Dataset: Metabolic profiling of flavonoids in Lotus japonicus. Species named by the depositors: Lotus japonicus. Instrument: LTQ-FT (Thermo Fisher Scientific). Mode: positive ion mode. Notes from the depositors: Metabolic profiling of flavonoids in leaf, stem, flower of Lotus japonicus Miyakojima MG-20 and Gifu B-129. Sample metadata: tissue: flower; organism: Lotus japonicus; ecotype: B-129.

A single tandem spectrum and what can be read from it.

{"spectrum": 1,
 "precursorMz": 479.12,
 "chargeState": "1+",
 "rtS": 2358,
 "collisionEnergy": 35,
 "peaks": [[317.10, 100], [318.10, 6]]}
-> Ion formula probably C22H23O12+. This scan alone may not settle the call.
